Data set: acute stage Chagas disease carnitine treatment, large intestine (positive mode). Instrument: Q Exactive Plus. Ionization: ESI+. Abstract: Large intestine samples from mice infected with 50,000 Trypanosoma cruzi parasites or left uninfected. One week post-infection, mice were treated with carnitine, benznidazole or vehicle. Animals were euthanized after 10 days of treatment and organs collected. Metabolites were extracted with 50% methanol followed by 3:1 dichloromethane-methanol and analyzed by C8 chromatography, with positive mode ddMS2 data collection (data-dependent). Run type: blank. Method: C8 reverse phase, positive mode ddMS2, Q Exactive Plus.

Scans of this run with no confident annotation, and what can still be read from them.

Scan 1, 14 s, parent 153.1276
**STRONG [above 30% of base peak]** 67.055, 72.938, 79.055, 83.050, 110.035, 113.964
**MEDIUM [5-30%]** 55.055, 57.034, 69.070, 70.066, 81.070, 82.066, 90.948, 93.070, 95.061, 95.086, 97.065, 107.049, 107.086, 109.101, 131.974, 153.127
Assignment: Mass differences fit C2H6O to 107.086, C4H8 to 97.065. Low-mass fragments fit 109.101 C8H13+, 107.086 C8H11+, 97.065 C6H9O+, 95.086 C7H11+, 95.061 C5H7N2+, 93.070 C7H9+, 83.050 C5H7O+, 82.066 C5H8N+, 81.070 C6H9+, 79.055 C6H7+, 69.070 C5H9+, 67.055 C5H7+, 57.034 C3H5O+.

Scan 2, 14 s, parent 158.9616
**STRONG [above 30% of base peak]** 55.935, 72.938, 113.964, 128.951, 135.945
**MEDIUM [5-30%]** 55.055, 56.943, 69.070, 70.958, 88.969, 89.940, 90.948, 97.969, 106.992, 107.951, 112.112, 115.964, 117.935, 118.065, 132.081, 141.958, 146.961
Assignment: Reads as inorganic or metal-containing ion.

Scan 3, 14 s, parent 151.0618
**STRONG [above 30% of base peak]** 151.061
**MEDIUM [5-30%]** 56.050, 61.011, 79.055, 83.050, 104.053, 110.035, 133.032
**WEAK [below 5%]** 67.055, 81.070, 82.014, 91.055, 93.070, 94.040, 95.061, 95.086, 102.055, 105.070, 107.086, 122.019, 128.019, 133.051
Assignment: Ion formula C6H7N4O+; adduct and structure open.

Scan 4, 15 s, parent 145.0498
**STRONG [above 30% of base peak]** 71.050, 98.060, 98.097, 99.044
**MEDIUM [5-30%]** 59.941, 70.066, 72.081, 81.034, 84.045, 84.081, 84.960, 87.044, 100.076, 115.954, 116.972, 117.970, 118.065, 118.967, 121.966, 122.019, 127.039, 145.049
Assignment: Mass differences fit H2O to 127.039, CH2O2 to 99.044, CH2O2 + H2O to 81.034, C2H2O3 to 71.050. Low-mass fragments fit 127.039 C6H7O3+, 99.044 C5H7O2+, 87.044 C4H7O2+, 84.045 C4H6NO+, 81.034 C5H5O+, 71.050 C4H7O+. Commonly read as 84.045 (glutamate or glutamine fragment), though other structures fit.

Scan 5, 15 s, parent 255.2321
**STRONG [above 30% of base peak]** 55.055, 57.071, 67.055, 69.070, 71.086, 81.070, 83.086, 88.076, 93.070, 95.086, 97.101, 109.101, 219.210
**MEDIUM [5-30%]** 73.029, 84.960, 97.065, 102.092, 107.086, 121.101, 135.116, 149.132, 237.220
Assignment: Mass differences fit 2 H2O to 219.210. Low-mass fragments fit 109.101 C8H13+, 97.101 C7H13+, 97.065 C6H9O+, 95.086 C7H11+, 83.086 C6H11+, 81.070 C6H9+, 73.029 C3H5O2+, 71.086 C5H11+, 69.070 C5H9+, 67.055 C5H7+, 57.071 C4H9+, 55.055 C4H7+.

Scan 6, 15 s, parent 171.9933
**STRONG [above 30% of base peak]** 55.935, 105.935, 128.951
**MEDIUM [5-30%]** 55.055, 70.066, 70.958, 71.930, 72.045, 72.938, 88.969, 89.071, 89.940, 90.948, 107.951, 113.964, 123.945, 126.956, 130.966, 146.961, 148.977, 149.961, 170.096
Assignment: Reads as inorganic or metal-containing ion.

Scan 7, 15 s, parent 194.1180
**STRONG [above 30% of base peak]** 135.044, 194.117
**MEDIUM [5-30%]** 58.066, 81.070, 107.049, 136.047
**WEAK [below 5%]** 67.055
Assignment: [M]+ of C11H16NO2; a weak lead is (4-carboxyphenyl)methyl-trimethylazanium, C[N+](C)(C)Cc1ccc(C(=O)O)cc1 or something close to it.
Peak assignments: m/z 58.066 C3H8N+; m/z 67.055 C5H7+; m/z 81.070 C6H9+; m/z 107.049 C7H7O+ (C4H9NO lost); m/z 135.044 C8H7O2+ (C3H9N lost); m/z 194.117 precursor
Chance of each structure for C11H16NO2 [M]+: (4-carboxyphenyl)methyl-trimethylazanium, C[N+](C)(C)Cc1ccc(C(=O)O)cc1: 0.33; (3-carboxyphenyl)methyl-trimethylazanium, C[N+](C)(C)Cc1cccc(C(=O)O)c1: 0.06; other: 0.61

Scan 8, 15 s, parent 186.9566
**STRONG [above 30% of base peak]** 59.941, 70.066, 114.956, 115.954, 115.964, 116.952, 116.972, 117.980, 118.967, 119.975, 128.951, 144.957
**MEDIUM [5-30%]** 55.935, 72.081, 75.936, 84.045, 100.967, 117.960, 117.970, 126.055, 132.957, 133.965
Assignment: Reads as inorganic or metal-containing ion.
